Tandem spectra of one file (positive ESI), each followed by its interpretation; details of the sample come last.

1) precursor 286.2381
mz 198.2220 ab 999 annotation C13H28N+ loss of C3H4O3; mz 199.2253 ab 94; mz 240.2327 ab 213 annotation C15H30NO+ loss of CH2O2; mz 241.2361 ab 23; mz 244.2276 ab 197 annotation C14H30NO2+ loss of C2H2O
mz 245.2311 ab 22
-> Tentatively 2-acetamidotetradecanoic acid, CCCCCCCCCCCCC(NC(C)=O)C(=O)O or a related isomer (C16H31NO3, [M+H]+). Likely class: Carboxylic acids and derivatives. Elutes at 441 s.
Ranked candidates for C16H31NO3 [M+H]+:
2-acetamidotetradecanoic acid, CCCCCCCCCCCCC(NC(C)=O)C(=O)O (0.55)
none of these (0.45)

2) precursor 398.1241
mz 107.0494 ab 549 annotation C7H7O+; mz 120.0811 ab 999 annotation C8H10N+; mz 161.0601 ab 213 annotation C10H9O2+; mz 166.0866 ab 584 annotation C9H12NO2+; mz 184.0761 ab 290 annotation C12H10NO+
mz 187.0394 ab 257 annotation C11H7O3+; mz 288.1025 ab 289 annotation C19H14NO2+; mz 290.1181 ab 218 annotation C19H16NO2+; mz 334.1083 ab 286 annotation C20H16NO4+ loss of CH2O2 + H2O; mz 352.1186 ab 279 annotation C20H18NO5+ loss of CH2O2
-> Likely formula C21H19NO7 ([M+H]+, ion C21H20NO7+). Likely class: Carboxylic acids and derivatives. Elutes at 260 s.

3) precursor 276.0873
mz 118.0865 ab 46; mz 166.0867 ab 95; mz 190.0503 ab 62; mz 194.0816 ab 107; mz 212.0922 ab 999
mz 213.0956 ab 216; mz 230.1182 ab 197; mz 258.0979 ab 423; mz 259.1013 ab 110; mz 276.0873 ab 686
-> Ion formula probably C14H14NO5+. Another ion of the same compound would help confirm this. Elutes at 208 s.

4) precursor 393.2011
mz 120.0810 ab 111 annotation C8H10N+; mz 138.0528 ab 39; mz 182.1179 ab 98 annotation C10H16NO2+; mz 228.1234 ab 68 annotation C11H18NO4+; mz 237.1214 ab 999
mz 238.1249 ab 58; mz 251.1372 ab 55; mz 258.1493 ab 55 annotation C16H20NO2+; mz 294.1317 ab 87; mz 393.2012 ab 322 annotation C20H29N2O6+ (precursor)
-> Likely formula C20H28N2O6 ([M+H]+, ion C20H29N2O6+). Likely class: Carboxylic acids and derivatives. A better scan would help confirm this. Elutes at 242 s.

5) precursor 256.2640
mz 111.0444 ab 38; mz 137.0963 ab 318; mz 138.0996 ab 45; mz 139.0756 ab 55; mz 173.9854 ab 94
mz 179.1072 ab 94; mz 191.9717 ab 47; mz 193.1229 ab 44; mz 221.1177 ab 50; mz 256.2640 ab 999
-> Composition C16H34NO+; not identified further. Possibly formed in the source. Elutes at 488 s.

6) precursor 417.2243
mz 102.0552 ab 145 annotation C4H8NO2+; mz 130.0501 ab 139 annotation C5H8NO3+; mz 148.0607 ab 432 annotation C5H10NO4+; mz 156.1022 ab 112 annotation C8H14NO2+; mz 224.1650 ab 414 annotation C13H22NO2+
mz 228.1212 ab 103; mz 242.1756 ab 999 annotation C13H24NO3+; mz 243.1792 ab 89; mz 270.1707 ab 230 annotation C14H24NO4+; mz 353.2076 ab 115 annotation C18H29N2O5+ loss of CH2O2 + H2O
-> Ion formula probably C19H33N2O8+. A better scan would help confirm this. Elutes at 248 s.

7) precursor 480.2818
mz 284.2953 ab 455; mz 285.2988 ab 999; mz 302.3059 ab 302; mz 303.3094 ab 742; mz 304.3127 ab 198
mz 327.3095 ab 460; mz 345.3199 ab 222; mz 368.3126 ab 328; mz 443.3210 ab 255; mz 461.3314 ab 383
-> No formula scored well. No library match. Elutes at 385 s.

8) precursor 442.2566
mz 212.0922 ab 145 annotation C10H14NO4+; mz 214.1080 ab 101 annotation C10H16NO4+; mz 215.1397 ab 156 annotation C10H19N2O3+; mz 229.1553 ab 168 annotation C11H21N2O3+; mz 311.1608 ab 318 annotation C15H23N2O5+
mz 325.1766 ab 999 annotation C16H25N2O5+; mz 326.1800 ab 144; mz 345.1850 ab 168; mz 353.2080 ab 999 annotation C18H29N2O5+ loss of C3H7NO2; mz 354.2114 ab 128
-> Ion formula probably C21H36N3O7+. Elutes at 209 s.

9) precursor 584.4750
mz 109.1016 ab 32; mz 123.0419 ab 60; mz 123.0808 ab 38; mz 133.0862 ab 999 annotation C6H13O3+; mz 134.0896 ab 46
mz 177.1125 ab 265 annotation C8H17O4+; mz 209.0788 ab 43; mz 221.1387 ab 40 annotation C10H21O5+; mz 327.2017 ab 38; mz 371.2285 ab 193 annotation C16H35O9+
-> Ion formula probably C30H66NO9+. Likely class: Organooxygen compounds. Elutes at 494 s.
Ranked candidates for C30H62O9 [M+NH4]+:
CCCCCCCCCCCCCCOCCOCCOCCOCCOCCOCCOCCOCCO (0.47)
none of these (0.53)

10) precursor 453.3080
mz 167.1546 ab 305 annotation C10H19N2+; mz 168.1579 ab 26; mz 195.1495 ab 326 annotation C11H19N2O+; mz 211.1805 ab 21; mz 213.1239 ab 31
mz 223.1446 ab 999 annotation C12H19N2O2+; mz 224.1482 ab 75; mz 239.1758 ab 28; mz 336.2289 ab 110 annotation C18H30N3O3+; mz 340.1374 ab 89
-> Likely formula C23H40N4O5 ([M+H]+, ion C23H41N4O5+). Elutes at 201 s.

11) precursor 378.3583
mz 109.1013 ab 163 annotation C8H13+; mz 111.0805 ab 115 annotation C7H11O+; mz 123.0808 ab 215 annotation C8H11O+; mz 133.0861 ab 511; mz 149.1327 ab 112 annotation C11H17+
mz 151.0968 ab 999 annotation C6H15O4+; mz 195.1233 ab 309; mz 196.1264 ab 115; mz 337.1264 ab 134; mz 338.3429 ab 213
-> Tentatively 2-[2-(2-pentadecoxyethoxy)ethoxy]ethanol, CCCCCCCCCCCCCCCOCCOCCOCCO or a related isomer (C21H44O4, [M+NH4]+). Elutes at 484 s.
Ranked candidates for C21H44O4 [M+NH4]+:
2-[2-(2-pentadecoxyethoxy)ethoxy]ethanol, CCCCCCCCCCCCCCCOCCOCCOCCO (0.53)
none of these (0.47)

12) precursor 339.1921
mz 120.0811 ab 999 annotation C8H10N+; mz 180.1023 ab 828 annotation C10H14NO2+; mz 216.1025 ab 792; mz 228.1024 ab 263 annotation C14H14NO2+; mz 234.1131 ab 397 annotation C13H16NO3+
mz 244.0975 ab 532 annotation C14H14NO3+ loss of C3H13NO2; mz 262.1079 ab 120 annotation C14H16NO4+ loss of C3H11NO; mz 276.1060 ab 233; mz 276.1235 ab 780 annotation C15H18NO4+ loss of C2H9NO; mz 294.1340 ab 203 annotation C15H20NO5+ loss of C2H7N
-> Ion formula probably C17H27N2O5+. Elutes at 238 s.

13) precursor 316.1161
mz 188.0687 ab 74 annotation C9H11NNaO2+; mz 202.0842 ab 822 annotation C10H13NNaO2+; mz 225.1027 ab 147; mz 242.0690 ab 82; mz 270.1126 ab 57
mz 270.1344 ab 52; mz 272.0900 ab 57 annotation C13H15NNaO4+ loss of C2H4O; mz 288.1239 ab 82; mz 299.1397 ab 390; mz 316.1164 ab 999 annotation C15H19NNaO5+ (precursor)
-> Ion formula probably C15H19NNaO5+. Elutes at 230 s.
Ranked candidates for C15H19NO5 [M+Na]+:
COC(=O)C(Cc1ccccc1)NC(=O)CCCC(=O)O (0.17)
COC(=O)C(Cc1ccccc1)NC(=O)C(C)CC(=O)O (0.04)
none of these (0.79)

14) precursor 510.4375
mz 113.0599 ab 95 annotation C6H9O2+; mz 123.0417 ab 90; mz 123.0807 ab 108 annotation C8H11O+; mz 133.0862 ab 939; mz 177.1125 ab 342
mz 195.1230 ab 114 annotation C8H19O5+; mz 239.1495 ab 93 annotation C10H23O6+; mz 283.1757 ab 999 annotation C12H27O7+; mz 284.1790 ab 149; mz 339.2902 ab 616
-> Likely formula C27H56O7 ([M+NH4]+, ion C27H60NO7+). Elutes at 482 s.
Ranked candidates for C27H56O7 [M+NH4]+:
CCCCCCCCCCCCCCCOCCOCCOCCOCCOCCOCCO (0.33)
CCCCCCCCCCCCCC(C)OCCOCCOCCOCCOCCOCCO (in silico) (0.06)
none of these (0.61)

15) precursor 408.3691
mz 101.0600 ab 71 annotation C5H9O2+; mz 111.0807 ab 82 annotation C7H11O+; mz 113.0601 ab 110 annotation C6H9O2+; mz 115.0755 ab 97 annotation C6H11O2+; mz 123.0806 ab 126 annotation C8H11O+
mz 133.0863 ab 453; mz 177.1123 ab 87; mz 195.1232 ab 999 annotation C8H19O5+; mz 239.1495 ab 65; mz 408.3642 ab 244 annotation C22H50NO5+ (precursor)
-> Tentatively 2-[2-[2-(2-tetradecoxyethoxy)ethoxy]ethoxy]ethanol, CCCCCCCCCCCCCCOCCOCCOCCOCCO or a related isomer (C22H46O5, [M+NH4]+). Elutes at 469 s.
Ranked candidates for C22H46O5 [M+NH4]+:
2-[2-[2-(2-tetradecoxyethoxy)ethoxy]ethoxy]ethanol, CCCCCCCCCCCCCCOCCOCCOCCOCCO (0.68)
none of these (0.32)

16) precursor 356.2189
mz 129.0661 ab 38; mz 132.1022 ab 999 annotation C6H14NO2+; mz 133.1054 ab 38; mz 141.0660 ab 46 annotation C6H9N2O2+; mz 169.1703 ab 63 annotation C10H21N2+
mz 197.1288 ab 685 annotation C10H17N2O2+; mz 197.1651 ab 126 annotation C11H21N2O+; mz 198.1322 ab 42; mz 225.1239 ab 68 annotation C11H17N2O3+; mz 339.1921 ab 55 annotation C17H27N2O5+ loss of NH3
-> Likely formula C17H29N3O5 ([M+H]+, ion C17H30N3O5+). Elutes at 206 s.

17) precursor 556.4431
mz 123.0418 ab 34; mz 123.0806 ab 43 annotation C8H11O+; mz 131.0705 ab 35; mz 133.0862 ab 999 annotation C6H13O3+; mz 134.0895 ab 39
mz 177.1125 ab 297 annotation C8H17O4+; mz 221.1392 ab 48 annotation C10H21O5+; mz 283.1761 ab 36; mz 327.2024 ab 64 annotation C14H31O8+; mz 371.2286 ab 188 annotation C16H35O9+
-> Tentatively Octaethylene glycol monododecyl ether, CCCCCCCCCCCCOCCOCCOCCOCCOCCOCCOCCOCCO or a related isomer (C28H58O9, [M+NH4]+). Likely class: Organooxygen compounds. Elutes at 466 s.
Ranked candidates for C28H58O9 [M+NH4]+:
Octaethylene glycol monododecyl ether, CCCCCCCCCCCCOCCOCCOCCOCCOCCOCCOCCOCCO (0.67)
none of these (0.33)

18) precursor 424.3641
mz 123.0418 ab 63; mz 123.0806 ab 49 annotation C8H11O+; mz 133.0862 ab 999; mz 134.0896 ab 40; mz 137.0576 ab 43
mz 151.0970 ab 99 annotation C6H15O4+; mz 177.1126 ab 144; mz 195.1232 ab 116 annotation C8H19O5+; mz 239.1495 ab 957 annotation C10H23O6+; mz 240.1526 ab 78
-> [M+NH4]+ of C22H46O6; probably Laureth-5, CCCCCCCCCCCCOCCOCCOCCOCCOCCO or a near isomer. Likely class: Organooxygen compounds. Elutes at 468 s.
Ranked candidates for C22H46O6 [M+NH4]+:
Laureth-5, CCCCCCCCCCCCOCCOCCOCCOCCOCCO (0.44)
CCCCCCCCCCC(C)OCCOCCOCCOCCOCCO (0.17)
CCCCCCCCCC(CC)OCCOCCOCCOCCOCCO (0.04)
CCCCCCCC(CCCC)OCCOCCOCCOCCOCCO (0.03)
none of these (0.32)

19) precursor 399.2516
mz 101.0964 ab 123 annotation C6H13O+; mz 109.1016 ab 106 annotation C8H13+; mz 111.0806 ab 56 annotation C7H11O+; mz 115.0755 ab 52 annotation C6H11O2+; mz 123.0416 ab 62
mz 123.0808 ab 128 annotation C8H11O+; mz 137.0965 ab 71 annotation C9H13O+; mz 143.0107 ab 156 annotation C2H8O5P+; mz 199.0733 ab 999 annotation C6H16O5P+; mz 299.1627 ab 216 annotation C12H28O6P+
-> [M+H]+ of C18H39O7P, probably Tri(butoxyethyl)phosphate, CCCCOCCOP(=O)(OCCOCCCC)OCCOCCCC. Likely class: Organic phosphoric acids and derivatives. Elutes at 450 s.
Ranked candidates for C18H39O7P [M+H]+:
Tri(butoxyethyl)phosphate, CCCCOCCOP(=O)(OCCOCCCC)OCCOCCCC (0.90)
none of these (0.10)

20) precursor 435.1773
mz 116.0708 ab 481 annotation C5H10NO2+; mz 120.0811 ab 550 annotation C8H10N+; mz 224.0923 ab 686 annotation C11H14NO4+; mz 256.0973 ab 566 annotation C15H14NO3+; mz 270.0979 ab 999 annotation C12H16NO6+
mz 302.1031 ab 326 annotation C16H16NO5+; mz 371.1614 ab 350 annotation C20H23N2O5+ loss of CH2O2 + H2O; mz 389.1721 ab 217 annotation C20H25N2O6+ loss of CH2O2; mz 417.1693 ab 285; mz 435.1777 ab 312 annotation C21H27N2O8+ (precursor)
-> Likely formula C21H26N2O8 ([M+H]+, ion C21H27N2O8+). Elutes at 201 s.

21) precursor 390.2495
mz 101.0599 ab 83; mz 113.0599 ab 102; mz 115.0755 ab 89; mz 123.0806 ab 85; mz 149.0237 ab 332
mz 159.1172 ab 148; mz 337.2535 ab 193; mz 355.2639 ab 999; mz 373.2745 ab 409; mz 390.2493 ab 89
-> Ion formula probably C19H36NO7+. A better scan would help confirm this. Some main peaks are unassigned, so the spectrum may be mixed. Elutes at 365 s.

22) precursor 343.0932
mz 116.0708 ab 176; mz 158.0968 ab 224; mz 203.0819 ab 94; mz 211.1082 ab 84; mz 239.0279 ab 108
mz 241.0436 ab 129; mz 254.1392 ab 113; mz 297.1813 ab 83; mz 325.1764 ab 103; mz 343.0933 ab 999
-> Likely calcium adduct ion: CaC11H19N4O6+. Elutes at 211 s.

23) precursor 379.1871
mz 120.0810 ab 320 annotation C8H10N+; mz 168.1023 ab 775 annotation C9H14NO2+; mz 214.1077 ab 819 annotation C10H16NO4+; mz 216.1024 ab 999 annotation C13H14NO2+; mz 240.1234 ab 233 annotation C12H18NO4+
mz 242.1212 ab 317; mz 244.0973 ab 300 annotation C14H14NO3+; mz 258.1495 ab 311 annotation C16H20NO2+; mz 262.1079 ab 773 annotation C14H16NO4+; mz 362.1642 ab 214
-> Likely formula C19H26N2O6 ([M+H]+, ion C19H27N2O6+). Likely class: Carboxylic acids and derivatives. Elutes at 229 s.

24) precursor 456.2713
mz 182.1180 ab 122 annotation C10H16NO2+; mz 215.1394 ab 64 annotation C10H19N2O3+; mz 228.1235 ab 119 annotation C11H18NO4+; mz 229.1552 ab 317 annotation C11H21N2O3+; mz 254.1392 ab 60 annotation C13H20NO4+
mz 302.0691 ab 80; mz 325.1766 ab 193 annotation C16H25N2O5+; mz 339.1921 ab 238 annotation C17H27N2O5+; mz 367.2235 ab 999 annotation C19H31N2O5+ loss of C3H7NO2; mz 368.2267 ab 149
-> Ion formula probably C22H38N3O7+. Elutes at 260 s.

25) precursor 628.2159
mz 166.0867 ab 38; mz 198.0917 ab 64 annotation C13H12NO+; mz 214.0867 ab 30; mz 242.0817 ab 119 annotation C14H12NO3+; mz 260.0923 ab 320 annotation C14H14NO4+
mz 261.0958 ab 24; mz 306.0979 ab 999 annotation C15H16NO6+; mz 307.1012 ab 97
-> Ion formula probably C30H34N3O12+. Another ion of the same compound would help confirm this. Elutes at 257 s.

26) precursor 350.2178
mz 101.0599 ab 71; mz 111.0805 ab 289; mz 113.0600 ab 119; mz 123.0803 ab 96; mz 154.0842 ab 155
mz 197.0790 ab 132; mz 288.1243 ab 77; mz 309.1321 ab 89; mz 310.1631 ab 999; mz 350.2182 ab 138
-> By mass alone: 123.0803 C8H11O+, 113.0600 C6H9O2+, 111.0805 C7H11O+, 101.0599 C5H9O2+. No formula scored well. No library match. Elutes at 275 s.

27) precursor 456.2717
mz 182.1180 ab 98 annotation C10H16NO2+; mz 184.0974 ab 48 annotation C9H14NO3+; mz 212.0921 ab 215 annotation C10H14NO4+; mz 228.1237 ab 133 annotation C11H18NO4+; mz 229.1552 ab 296 annotation C11H21N2O3+
mz 254.1391 ab 35; mz 325.1765 ab 999 annotation C16H25N2O5+; mz 326.1797 ab 117; mz 367.2237 ab 585 annotation C19H31N2O5+ loss of C3H7NO2; mz 368.2273 ab 95
-> Likely formula C22H37N3O7 ([M+H]+, ion C22H38N3O7+). Likely class: Carboxylic acids and derivatives. Elutes at 238 s.

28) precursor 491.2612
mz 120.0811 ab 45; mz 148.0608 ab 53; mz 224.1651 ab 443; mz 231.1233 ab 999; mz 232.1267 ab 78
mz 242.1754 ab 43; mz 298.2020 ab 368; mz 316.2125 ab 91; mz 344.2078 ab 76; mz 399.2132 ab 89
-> By mass alone: 148.0608 C5H10NO4+. Ranked ion formulas (unconfirmed): C22H39N2O10+ (88% of fragment height). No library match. Elutes at 212 s.

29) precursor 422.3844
mz 113.0599 ab 31; mz 115.0754 ab 30; mz 133.0862 ab 410; mz 134.0894 ab 36; mz 151.0970 ab 61 annotation C6H15O4+
mz 177.1127 ab 80; mz 195.1231 ab 999 annotation C8H19O5+; mz 196.1263 ab 70; mz 239.1495 ab 67; mz 422.3794 ab 110 annotation C23H52NO5+ (precursor)
-> Likely formula C23H48O5 ([M+NH4]+, ion C23H52NO5+). Likely class: Organooxygen compounds. Elutes at 483 s.
Ranked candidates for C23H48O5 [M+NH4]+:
2-[2-[2-(2-pentadecoxyethoxy)ethoxy]ethoxy]ethanol, CCCCCCCCCCCCCCCOCCOCCOCCOCCO (0.48)
none of these (0.52)

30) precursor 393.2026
mz 120.0810 ab 999 annotation C8H10N+; mz 166.0867 ab 67 annotation C9H12NO2+; mz 182.1179 ab 404 annotation C10H16NO2+; mz 216.1025 ab 71 annotation C13H14NO2+; mz 228.1234 ab 263 annotation C11H18NO4+
mz 258.1494 ab 555 annotation C16H20NO2+; mz 262.1078 ab 57 annotation C14H16NO4+; mz 276.1603 ab 60 annotation C16H22NO3+; mz 286.1442 ab 141 annotation C17H20NO3+; mz 304.1550 ab 201 annotation C17H22NO4+ loss of C3H7NO2
-> Ion formula probably C20H29N2O6+. Elutes at 276 s.

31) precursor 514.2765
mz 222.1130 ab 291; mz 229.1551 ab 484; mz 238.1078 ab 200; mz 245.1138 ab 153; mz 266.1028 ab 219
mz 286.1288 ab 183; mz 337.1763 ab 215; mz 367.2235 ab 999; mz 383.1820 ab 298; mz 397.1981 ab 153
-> Ranked ion formulas (unconfirmed): C25H44N3O4S2+ (100% of fragment height). The first would be C25H43N3O4S2 as [M+H]+. Under C25H44N3O4S2+: peaks explained: 397.1981 C20H33N2O2S2+, 383.1820 C19H31N2O2S2+, 367.2235 C20H35N2S2+, 337.1763 C18H29N2S2+, 286.1288 C14H24NOS2+, 266.1028 C14H20NS2+, 245.1138 C11H21N2S2+, 238.1078 C12H16NO4+, 229.1551 C11H21N2O3+, 222.1130 C12H16NO3+. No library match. Elutes at 234 s.

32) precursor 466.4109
mz 113.0600 ab 74 annotation C6H9O2+; mz 115.0756 ab 49 annotation C6H11O2+; mz 123.0418 ab 86; mz 123.0806 ab 56 annotation C8H11O+; mz 131.0705 ab 58 annotation C6H11O3+
mz 133.0862 ab 728; mz 151.0968 ab 64 annotation C6H15O4+; mz 177.1125 ab 125; mz 239.1495 ab 999 annotation C10H23O6+; mz 240.1526 ab 62
-> Ion formula probably C25H56NO6+. Elutes at 483 s.
Ranked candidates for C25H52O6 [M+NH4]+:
CCCCCCCCCCCCCCCOCCOCCOCCOCCOCCO (0.22)
CCCCCCCCCCCCCC(C)OCCOCCOCCOCCOCCO (in silico) (0.03)
none of these (0.75)

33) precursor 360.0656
mz 182.1180 ab 104; mz 239.0279 ab 547 annotation C13H7N2OS+; mz 241.0436 ab 999 annotation C13H9N2OS+; mz 267.0229 ab 369; mz 285.0335 ab 358 annotation C14H9N2O3S+ loss of C2H5NO2
mz 296.0495 ab 271 annotation C15H10N3O2S+ loss of CH2O2 + H2O; mz 314.0602 ab 232 annotation C15H12N3O3S+ loss of CH2O2; mz 342.0552 ab 938 annotation C16H12N3O4S+ loss of H2O; mz 343.0599 ab 116; mz 343.0933 ab 333
-> [M+H]+ of C16H13N3O5S, probably Indolokine A8, O=C(O)CNC(=O)C1=NC(C(=O)O)=C(c2c[nH]c3ccccc23)SC1. Likely class: Carboxylic acids and derivatives. Elutes at 212 s.
Ranked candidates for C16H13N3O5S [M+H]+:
Indolokine A8, O=C(O)CNC(=O)C1=NC(C(=O)O)=C(c2c[nH]c3ccccc23)SC1 (0.72)
none of these (0.28)

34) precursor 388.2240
mz 116.0708 ab 80 annotation C5H10NO2+; mz 120.0810 ab 349 annotation C8H10N+; mz 132.0810 ab 373 annotation C9H10N+; mz 201.1390 ab 999 annotation C13H17N2+; mz 202.1424 ab 93
mz 229.1341 ab 455 annotation C14H17N2O+; mz 257.1290 ab 586 annotation C15H17N2O2+; mz 291.1709 ab 581 annotation C16H23N2O3+ loss of C5H7NO; mz 371.1636 ab 88; mz 388.2237 ab 212 annotation C21H30N3O4+ (precursor)
-> Likely formula C21H29N3O4 ([M+H]+, ion C21H30N3O4+). Likely class: Carboxylic acids and derivatives. Elutes at 203 s.

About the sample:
Sample origin: Novosphingobium sp. CF614
Instrument: Q Exactive
Extract: methanol-water (1:1)
Material: culture supernatant
Medium: R2A
Strain: Novosphingobium sp. CF614
Method: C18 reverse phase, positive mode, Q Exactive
Data set: Populus trees 153 microbial isolates
